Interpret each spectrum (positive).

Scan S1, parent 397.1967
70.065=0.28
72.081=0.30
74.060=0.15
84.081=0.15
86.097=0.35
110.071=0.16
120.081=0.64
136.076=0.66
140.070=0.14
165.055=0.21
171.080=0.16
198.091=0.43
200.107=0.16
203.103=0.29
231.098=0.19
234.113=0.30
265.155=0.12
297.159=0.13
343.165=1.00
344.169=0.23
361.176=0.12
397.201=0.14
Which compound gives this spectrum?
Likely formula C19H28N2O7 ([M+H]+, ion C19H29N2O7+). This scan alone may not settle the call. (p = 0.82). It comes off at 99 s.
Peak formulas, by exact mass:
70.065 C4H8N+
72.081 C4H10N+
74.060 C3H8NO+
84.081 C5H10N+
86.097 C5H12N+
136.076 C8H10NO+
140.070 C7H10NO2+
165.055 C9H9O3+
171.080 C12H11O+
198.091 C13H12NO+ (C6H17NO6 lost)
200.107 C13H14NO+ (C6H15NO6 lost)
203.103 C8H15N2O4+ (C11H14O3 lost)
231.098 C9H15N2O5+ (C10H14O2 lost)
234.113 C13H16NO3+ (C6H13NO4 lost)
265.155 C14H21N2O3+ (C5H8O4 lost)
297.159 C18H21N2O2+ (CH8O5 lost)
343.165 C19H23N2O4+ (3 H2O lost)
361.176 C19H25N2O5+ (2 H2O lost)
397.201 precursor

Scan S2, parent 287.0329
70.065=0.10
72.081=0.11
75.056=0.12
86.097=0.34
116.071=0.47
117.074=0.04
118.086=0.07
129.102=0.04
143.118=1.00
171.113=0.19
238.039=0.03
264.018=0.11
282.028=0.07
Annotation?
Low-mass fragments fit 86.097 C5H12N+, 75.056 C2H7N2O+, 72.081 C4H10N+, 70.065 C4H8N+. Commonly read as 86.097 (leucine or isoleucine immonium), though other structures fit. It comes off at 98 s.

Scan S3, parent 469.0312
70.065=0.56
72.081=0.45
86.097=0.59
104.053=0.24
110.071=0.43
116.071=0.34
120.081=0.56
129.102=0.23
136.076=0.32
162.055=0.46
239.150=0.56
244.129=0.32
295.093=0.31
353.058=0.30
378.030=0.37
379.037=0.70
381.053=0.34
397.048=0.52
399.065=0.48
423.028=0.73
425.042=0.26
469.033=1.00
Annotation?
Tentative formulas, best first: C13H19N4O9P2S+ (score 0.10, explains 95%). Mass differences fit CO2 to 425.042, CH2O2 to 423.028. Low-mass fragments fit 116.071 C5H10NO2+, 86.097 C5H12N+, 72.081 C4H10N+, 70.065 C4H8N+. Commonly read as 86.097 (leucine or isoleucine immonium), 70.065 (proline immonium), though other structures fit. It comes off at 96 s.

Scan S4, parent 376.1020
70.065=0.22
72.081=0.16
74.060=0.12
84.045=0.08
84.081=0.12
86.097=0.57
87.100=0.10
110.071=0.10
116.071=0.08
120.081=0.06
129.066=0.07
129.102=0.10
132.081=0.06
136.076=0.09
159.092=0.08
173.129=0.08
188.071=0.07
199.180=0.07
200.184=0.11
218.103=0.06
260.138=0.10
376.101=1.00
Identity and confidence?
Low-mass fragments fit 159.092 C10H11N2+, 132.081 C9H10N+, 129.066 C5H9N2O2+, 116.071 C5H10NO2+, 110.071 C5H8N3+, 86.097 C5H12N+, 84.081 C5H10N+, 84.045 C4H6NO+, 74.060 C3H8NO+, 72.081 C4H10N+, 70.065 C4H8N+. Commonly read as 110.071 (histidine immonium), 86.097 (leucine or isoleucine immonium), 84.081 (lysine or pipecolate immonium), though other structures fit. It comes off at 98 s.

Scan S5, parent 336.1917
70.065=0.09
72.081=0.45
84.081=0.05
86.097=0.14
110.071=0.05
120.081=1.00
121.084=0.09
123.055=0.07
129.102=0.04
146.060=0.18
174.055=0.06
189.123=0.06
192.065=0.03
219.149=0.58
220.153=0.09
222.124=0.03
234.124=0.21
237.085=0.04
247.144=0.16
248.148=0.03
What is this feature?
Tentatively Phe-Ala-Val, CC(NC(=O)C(N)Cc1ccccc1)C(=O)NC(C(=O)O)C(C)C or a related isomer (C17H25N3O4, [M+H]+). (p = 0.52). It comes off at 99 s.
Peak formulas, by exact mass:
70.065 C4H8N+
72.081 C4H10N+
84.081 C5H10N+
86.097 C5H12N+
110.071 C5H8N3+
123.055 C6H7N2O+
129.102 C6H13N2O+
146.060 C9H8NO+ (C8H18N2O3 lost)
174.055 C10H8NO2+ (C7H18N2O2 lost)
189.123 C8H17N2O3+ (C9H9NO lost)
219.149 C13H19N2O+ (C4H7NO3 lost)
234.124 C12H16N3O2+ (C5H10O2 lost)
247.144 C14H19N2O2+ (C3H7NO2 lost)
Possible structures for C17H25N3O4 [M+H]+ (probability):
Phe-Val-Ala, CC(NC(=O)C(NC(=O)C(N)Cc1ccccc1)C(C)C)C(=O)O, p=0.10
Phe-Ala-Val, CC(NC(=O)C(N)Cc1ccccc1)C(=O)NC(C(=O)O)C(C)C, p=0.07
other, p=0.83

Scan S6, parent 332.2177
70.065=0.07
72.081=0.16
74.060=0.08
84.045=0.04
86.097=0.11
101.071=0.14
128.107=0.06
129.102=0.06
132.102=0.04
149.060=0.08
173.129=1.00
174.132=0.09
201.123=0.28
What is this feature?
Likely formula C15H29N3O5 ([M+H]+, ion C15H30N3O5+). (p = 0.97). It comes off at 102 s.
Peak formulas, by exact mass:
70.065 C4H8N+
72.081 C4H10N+
74.060 C3H8NO+
86.097 C5H12N+
101.071 C4H9N2O+
128.107 C7H14NO+
129.102 C6H13N2O+
132.102 C6H14NO2+
149.060 C9H9O2+ (C6H21N3O3 lost)
173.129 C8H17N2O2+ (C7H13NO3 lost)
201.123 C9H17N2O3+ (C6H13NO2 lost)
Possible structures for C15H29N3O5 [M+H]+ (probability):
Thr-Val-Leu, CC(C)CC(NC(=O)C(NC(=O)C(N)C(C)O)C(C)C)C(=O)O, p=0.21
Thr-Val-Ile, CCC(C)C(NC(=O)C(NC(=O)C(N)C(C)O)C(C)C)C(=O)O, p=0.09
other, p=0.70

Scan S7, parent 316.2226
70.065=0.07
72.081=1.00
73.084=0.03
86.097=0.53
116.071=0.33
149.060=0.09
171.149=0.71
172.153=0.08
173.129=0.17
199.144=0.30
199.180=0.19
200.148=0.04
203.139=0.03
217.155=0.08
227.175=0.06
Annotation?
Likely CC(C)C(N)C(=O)NC(C(=O)NC(C(=O)O)C(C)C)C(C)C or a close isomer (C15H29N3O4, [M+H]+). Likely class: Polypeptides. (p = 0.70). It comes off at 97 s.
Peak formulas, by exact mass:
70.065 C4H8N+
72.081 C4H10N+
86.097 C5H12N+
116.071 C5H10NO2+
149.060 C9H9O2+ (C6H21N3O2 lost)
171.149 C9H19N2O+ (C6H11NO3 lost)
173.129 C8H17N2O2+ (C7H13NO2 lost)
199.144 C10H19N2O2+ (C5H11NO2 lost)
199.180 C11H23N2O+ (C4H7NO3 lost)
217.155 C10H21N2O3+ (C5H9NO lost)
227.175 C12H23N2O2+ (C3H7NO2 lost)
Possible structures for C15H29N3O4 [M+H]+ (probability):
CC(C)C(N)C(=O)NC(C(=O)NC(C(=O)O)C(C)C)C(C)C, p=0.70
other, p=0.30

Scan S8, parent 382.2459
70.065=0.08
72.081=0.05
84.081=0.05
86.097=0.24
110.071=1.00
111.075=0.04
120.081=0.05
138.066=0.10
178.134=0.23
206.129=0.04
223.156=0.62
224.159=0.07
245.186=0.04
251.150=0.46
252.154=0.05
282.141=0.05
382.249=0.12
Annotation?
Tentatively CCC(C)C(NC(=O)C(Cc1cnc[nH]1)NC(=O)C(N)CC(C)C)C(=O)O or a related isomer (C18H31N5O4, [M+H]+). Likely class: Polypeptides. (p = 0.52). It comes off at 94 s.
Peak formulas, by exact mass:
70.065 C4H8N+
72.081 C4H10N+
84.081 C5H10N+
86.097 C5H12N+
110.071 C5H8N3+
138.066 C6H8N3O+
178.134 C10H16N3+
223.156 C11H19N4O+ (C7H13NO3 lost)
251.150 C12H19N4O2+ (C6H13NO2 lost)
382.249 precursor

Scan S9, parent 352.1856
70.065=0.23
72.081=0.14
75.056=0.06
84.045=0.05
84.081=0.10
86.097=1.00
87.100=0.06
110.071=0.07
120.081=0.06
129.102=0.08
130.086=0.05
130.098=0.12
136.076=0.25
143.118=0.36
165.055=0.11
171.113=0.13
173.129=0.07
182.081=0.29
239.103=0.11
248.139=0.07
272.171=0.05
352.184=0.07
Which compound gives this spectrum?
Tentatively Gly-Ile-Tyr, CCC(C)C(NC(=O)CN)C(=O)NC(Cc1ccc(O)cc1)C(=O)O or a related isomer (C17H25N3O5, [M+H]+). (p = 0.51). It comes off at 103 s.
Peak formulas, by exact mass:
70.065 C4H8N+
72.081 C4H10N+
75.056 C2H7N2O+
84.045 C4H6NO+
84.081 C5H10N+
86.097 C5H12N+
110.071 C5H8N3+
129.102 C6H13N2O+
130.086 C6H12NO2+
130.098 C5H12N3O+
136.076 C8H10NO+
143.118 C7H15N2O+
165.055 C9H9O3+ (C8H17N3O2 lost)
171.113 C8H15N2O2+ (C9H11NO3 lost)
173.129 C8H17N2O2+ (C9H9NO3 lost)
182.081 C9H12NO3+ (C8H14N2O2 lost)
239.103 C11H15N2O4+ (C6H11NO lost)
248.139 C13H18N3O2+ (C4H8O3 lost)
352.184 precursor
Possible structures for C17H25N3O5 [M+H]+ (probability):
Gly-Leu-Tyr, CC(C)CC(NC(=O)CN)C(=O)NC(Cc1ccc(O)cc1)C(=O)O, p=0.07
Gly-Ile-Tyr, CCC(C)C(NC(=O)CN)C(=O)NC(Cc1ccc(O)cc1)C(=O)O, p=0.06
Ile-Gly-Tyr, CCC(C)C(N)C(=O)NCC(=O)NC(Cc1ccc(O)cc1)C(=O)O, p=0.06
Leu-Gly-Tyr, CC(C)CC(N)C(=O)NCC(=O)NC(Cc1ccc(O)cc1)C(=O)O, p=0.05
other, p=0.76

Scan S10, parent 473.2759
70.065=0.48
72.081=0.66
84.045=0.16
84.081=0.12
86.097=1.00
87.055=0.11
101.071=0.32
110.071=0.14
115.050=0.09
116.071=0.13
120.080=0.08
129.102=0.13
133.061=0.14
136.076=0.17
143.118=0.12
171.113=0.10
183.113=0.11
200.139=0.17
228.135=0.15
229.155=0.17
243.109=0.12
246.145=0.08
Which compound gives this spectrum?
Tentative formulas, best first: C25H37N4O5+ (score 0.11, explains 100%). Low-mass fragments fit 129.102 C6H13N2O+, 116.071 C5H10NO2+, 115.050 C4H7N2O2+, 101.071 C4H9N2O+, 87.055 C3H7N2O+, 86.097 C5H12N+, 84.081 C5H10N+, 84.045 C4H6NO+, 72.081 C4H10N+, 70.065 C4H8N+. Commonly read as 86.097 (leucine or isoleucine immonium), 84.045 (glutamate or glutamine fragment), 70.065 (proline immonium), though other structures fit. It comes off at 104 s.

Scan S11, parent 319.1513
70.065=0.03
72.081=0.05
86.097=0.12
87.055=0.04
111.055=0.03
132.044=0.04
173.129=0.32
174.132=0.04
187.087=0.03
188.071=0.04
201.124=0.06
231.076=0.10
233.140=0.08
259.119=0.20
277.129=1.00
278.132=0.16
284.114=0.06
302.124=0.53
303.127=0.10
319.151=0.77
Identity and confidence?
Best ion formula, uncertain: C14H19N6O3+. This scan alone may not settle the call. (p = 0.74). It comes off at 97 s.
Peak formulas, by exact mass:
72.081 C4H10N+
86.097 C5H12N+
132.044 C8H6NO+ (C6H13N5O2 lost)
188.071 C11H10NO2+ (C3H9N5O lost)
231.076 C12H11N2O3+ (C2H8N4 lost)
233.140 C12H17N4O+ (C2H2N2O2 lost)
259.119 C13H15N4O2+ (CH4N2O lost)
277.129 C13H17N4O3+ (CH2N2 lost)
284.114 C14H14N5O2+ (H2O + NH3 lost)
302.124 C14H16N5O3+ (NH3 lost)
319.151 precursor

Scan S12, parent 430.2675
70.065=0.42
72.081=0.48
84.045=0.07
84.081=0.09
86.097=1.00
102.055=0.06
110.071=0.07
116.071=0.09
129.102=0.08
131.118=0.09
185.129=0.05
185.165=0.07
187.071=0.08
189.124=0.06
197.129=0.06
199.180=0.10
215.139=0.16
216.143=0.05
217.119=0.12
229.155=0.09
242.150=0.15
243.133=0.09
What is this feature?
Low-mass fragments fit 129.102 C6H13N2O+, 116.071 C5H10NO2+, 102.055 C4H8NO2+, 86.097 C5H12N+, 84.081 C5H10N+, 84.045 C4H6NO+, 72.081 C4H10N+, 70.065 C4H8N+. Commonly read as 86.097 (leucine or isoleucine immonium), 70.065 (proline immonium), though other structures fit. It comes off at 102 s.

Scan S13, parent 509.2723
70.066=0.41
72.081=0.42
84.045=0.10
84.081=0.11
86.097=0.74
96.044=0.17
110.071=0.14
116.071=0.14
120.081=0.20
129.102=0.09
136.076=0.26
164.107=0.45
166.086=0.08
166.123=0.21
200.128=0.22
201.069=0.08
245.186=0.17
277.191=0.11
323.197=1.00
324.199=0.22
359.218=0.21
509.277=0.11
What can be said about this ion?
Low-mass fragments fit 166.123 C10H16NO+, 164.107 C10H14NO+, 116.071 C5H10NO2+, 96.044 C5H6NO+, 86.097 C5H12N+, 84.081 C5H10N+, 84.045 C4H6NO+, 72.081 C4H10N+, 70.066 C4H8N+. Commonly read as 86.097 (leucine or isoleucine immonium), 70.066 (proline immonium), though other structures fit. It comes off at 103 s.

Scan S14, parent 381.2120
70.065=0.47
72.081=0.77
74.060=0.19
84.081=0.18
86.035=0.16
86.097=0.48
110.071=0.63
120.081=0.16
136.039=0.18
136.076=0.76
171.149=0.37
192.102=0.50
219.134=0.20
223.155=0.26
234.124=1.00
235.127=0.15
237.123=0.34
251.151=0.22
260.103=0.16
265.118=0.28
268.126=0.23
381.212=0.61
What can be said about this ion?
Best ion formula, uncertain: C16H30N4NaO5+. This ion alone may not settle the call. (p = 0.68). It comes off at 100 s.
Peak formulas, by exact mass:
70.065 C4H8N+
72.081 C4H10N+
74.060 C3H8NO+
84.081 C5H10N+
86.097 C5H12N+
110.071 C5H8N3+
136.039 C7H6NO2+
136.076 C8H10NO+
171.149 C9H19N2O+
192.102 C11H14NO2+ (C5H16N3NaO3 lost)
219.134 C9H19N2O4+ (C7H11N2NaO lost)
223.155 C11H19N4O+ (C5H11NaO4 lost)
237.123 C12H17N2O3+ (C4H13N2NaO2 lost)
265.118 C13H17N2O4+ (C3H13N2NaO lost)
268.126 C10H19N3NaO4+ (C6H11NO lost)
381.212 precursor

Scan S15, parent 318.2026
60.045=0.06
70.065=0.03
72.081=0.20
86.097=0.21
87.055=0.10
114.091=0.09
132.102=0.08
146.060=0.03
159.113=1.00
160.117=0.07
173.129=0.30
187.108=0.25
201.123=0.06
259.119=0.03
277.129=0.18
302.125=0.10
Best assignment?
Tentatively Ser-Val-Leu, CC(C)CC(NC(=O)C(NC(=O)C(N)CO)C(C)C)C(=O)O or a related isomer (C14H27N3O5, [M+H]+). Likely class: Carboxylic acids and derivatives. (p = 0.52). It comes off at 101 s.
Peak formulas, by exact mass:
60.045 C2H6NO+
72.081 C4H10N+
86.097 C5H12N+
87.055 C3H7N2O+
114.091 C6H12NO+
132.102 C6H14NO2+ (C8H14N2O3 lost)
159.113 C7H15N2O2+ (C7H13NO3 lost)
173.129 C8H17N2O2+ (C6H11NO3 lost)
187.108 C8H15N2O3+ (C6H13NO2 lost)
201.123 C9H17N2O3+ (C5H11NO2 lost)
Possible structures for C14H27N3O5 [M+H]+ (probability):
Ser-Val-Ile, CCC(C)C(NC(=O)C(NC(=O)C(N)CO)C(C)C)C(=O)O, p=0.20
Ser-Val-Leu, CC(C)CC(NC(=O)C(NC(=O)C(N)CO)C(C)C)C(=O)O, p=0.15
Ser-Leu-Val, CC(C)CC(NC(=O)C(N)CO)C(=O)NC(C(=O)O)C(C)C, p=0.07
other, p=0.58

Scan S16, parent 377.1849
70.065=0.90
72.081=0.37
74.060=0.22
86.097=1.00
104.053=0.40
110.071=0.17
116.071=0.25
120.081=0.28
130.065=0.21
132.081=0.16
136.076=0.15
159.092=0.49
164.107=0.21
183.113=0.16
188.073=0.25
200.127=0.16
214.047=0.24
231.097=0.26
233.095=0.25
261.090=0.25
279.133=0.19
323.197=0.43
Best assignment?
Tentatively Ile-Asn-Met, CCC(C)C(N)C(=O)NC(CC(N)=O)C(=O)NC(CCSC)C(=O)O or a related isomer (C15H28N4O5S, [M+H]+). Likely class: Polypeptides. This scan alone may not settle the call. (p = 0.51). It comes off at 101 s.
Peak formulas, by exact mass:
70.065 C4H8N+
72.081 C4H10N+
74.060 C3H8NO+
86.097 C5H12N+
104.053 C4H10NS+
110.071 C5H8N3+
116.071 C5H10NO2+
130.065 C9H8N+
132.081 C9H10N+
136.076 C8H10NO+
159.092 C10H11N2+
164.107 C10H14NO+
183.113 C9H15N2O2+ (C6H14N2O3S lost)
188.073 C8H14NO2S+ (C7H15N3O3 lost)
200.127 C10H18NO3+ (C5H11N3O2S lost)
231.097 C9H15N2O5+ (C6H14N2S lost)
233.095 C9H17N2O3S+ (C6H12N2O2 lost)
261.090 C10H17N2O4S+ (C5H12N2O lost)
279.133 C14H19N2O4+ (CH10N2OS lost)

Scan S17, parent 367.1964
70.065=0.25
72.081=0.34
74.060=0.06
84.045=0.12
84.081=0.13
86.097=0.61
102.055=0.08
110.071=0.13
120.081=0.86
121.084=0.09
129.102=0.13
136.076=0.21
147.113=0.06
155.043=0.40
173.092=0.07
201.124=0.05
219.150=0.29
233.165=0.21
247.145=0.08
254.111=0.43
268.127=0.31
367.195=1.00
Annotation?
Likely formula C15H28N4O5 ([M+Na]+, ion C15H28N4NaO5+). (p = 0.78). It comes off at 99 s.
Peak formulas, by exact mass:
70.065 C4H8N+
72.081 C4H10N+
74.060 C3H8NO+
84.045 C4H6NO+
84.081 C5H10N+
86.097 C5H12N+
102.055 C4H8NO2+
110.071 C5H8N3+
129.102 C6H13N2O+
136.076 C8H10NO+
147.113 C6H15N2O2+
155.043 C4H8N2NaO3+
173.092 C7H13N2O3+ (C8H15N2NaO2 lost)
201.124 C9H17N2O3+ (C6H11N2NaO2 lost)
219.150 C13H19N2O+ (C2H9N2NaO4 lost)
233.165 C14H21N2O+ (CH7N2NaO4 lost)
247.145 C14H19N2O2+ (CH9N2NaO3 lost)
254.111 C9H17N3NaO4+ (C6H11NO lost)
268.127 C10H19N3NaO4+ (C5H9NO lost)
367.195 precursor

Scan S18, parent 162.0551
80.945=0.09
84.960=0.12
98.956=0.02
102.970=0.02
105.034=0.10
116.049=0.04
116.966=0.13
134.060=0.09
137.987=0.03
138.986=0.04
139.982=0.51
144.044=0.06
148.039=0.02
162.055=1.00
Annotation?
Likely magnesium adduct ion: MgC3H12N3OS+. (p = 0.56). It comes off at 103 s.

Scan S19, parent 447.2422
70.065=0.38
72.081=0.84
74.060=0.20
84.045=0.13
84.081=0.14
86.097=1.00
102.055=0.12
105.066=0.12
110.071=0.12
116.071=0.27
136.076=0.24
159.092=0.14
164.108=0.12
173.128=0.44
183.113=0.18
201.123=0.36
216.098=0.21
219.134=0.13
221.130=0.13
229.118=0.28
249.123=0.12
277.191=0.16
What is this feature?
Best ion formula, uncertain: C19H35N4O8+. This scan alone may not settle the call. (p = 0.72). It comes off at 100 s.
Peak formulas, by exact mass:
70.065 C4H8N+
72.081 C4H10N+
74.060 C3H8NO+
84.045 C4H6NO+
84.081 C5H10N+
86.097 C5H12N+
102.055 C4H8NO2+
105.066 C3H9N2O2+
110.071 C5H8N3+
116.071 C5H10NO2+
136.076 C8H10NO+
159.092 C10H11N2+
164.108 C10H14NO+
173.128 C8H17N2O2+
183.113 C9H15N2O2+
201.123 C9H17N2O3+
216.098 C8H14N3O4+
219.134 C9H19N2O4+
229.118 C10H17N2O4+
277.191 C16H25N2O2+ (C3H10N2O6 lost)

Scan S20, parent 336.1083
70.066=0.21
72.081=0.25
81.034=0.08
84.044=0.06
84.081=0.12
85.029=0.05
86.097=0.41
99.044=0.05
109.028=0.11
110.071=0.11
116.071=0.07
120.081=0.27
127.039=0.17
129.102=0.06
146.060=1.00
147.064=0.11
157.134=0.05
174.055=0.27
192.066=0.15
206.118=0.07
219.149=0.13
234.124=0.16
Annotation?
Best ion formula, uncertain: C16H18NO7+. (p = 0.74). It comes off at 102 s.
Peak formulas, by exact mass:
70.066 C4H8N+
72.081 C4H10N+
81.034 C5H5O+
84.044 C4H6NO+
84.081 C5H10N+
85.029 C4H5O2+
86.097 C5H12N+
99.044 C5H7O2+
109.028 C6H5O2+
116.071 C5H10NO2+
127.039 C6H7O3+
146.060 C9H8NO+ (C7H10O6 lost)
174.055 C10H8NO2+ (C6H10O5 lost)
192.066 C10H10NO3+ (C6H8O4 lost)
206.118 C12H16NO2+ (C4H2O5 lost)
234.124 C14H18O3+•

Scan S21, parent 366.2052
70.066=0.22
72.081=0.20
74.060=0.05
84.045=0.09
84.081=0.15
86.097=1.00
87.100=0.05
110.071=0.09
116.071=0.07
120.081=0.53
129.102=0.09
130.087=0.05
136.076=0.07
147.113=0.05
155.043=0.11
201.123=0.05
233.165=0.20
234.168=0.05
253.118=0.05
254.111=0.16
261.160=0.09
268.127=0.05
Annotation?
Low-mass fragments fit 116.071 C5H10NO2+, 86.097 C5H12N+, 84.081 C5H10N+, 84.045 C4H6NO+, 72.081 C4H10N+, 70.066 C4H8N+. Commonly read as 86.097 (leucine or isoleucine immonium), 70.066 (proline immonium), though other structures fit. It comes off at 103 s.

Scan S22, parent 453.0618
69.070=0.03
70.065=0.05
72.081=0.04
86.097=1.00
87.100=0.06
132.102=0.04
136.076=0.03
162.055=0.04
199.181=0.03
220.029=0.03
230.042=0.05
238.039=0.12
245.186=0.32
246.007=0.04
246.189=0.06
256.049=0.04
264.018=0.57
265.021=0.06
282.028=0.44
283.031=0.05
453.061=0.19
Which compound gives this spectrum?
Tentative formulas, best first: C15H21N2O10S2+ (score 0.12, explains 81%). Low-mass fragments fit 86.097 C5H12N+. Commonly read as 86.097 (leucine or isoleucine immonium), though other structures fit. It comes off at 96 s.

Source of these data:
Species: Mus musculus
Acquired on: Q Exactive
Material: feces
Strain: C57BL/6N
Method: C18 UHPLC, Q Exactive, positive mode
Study: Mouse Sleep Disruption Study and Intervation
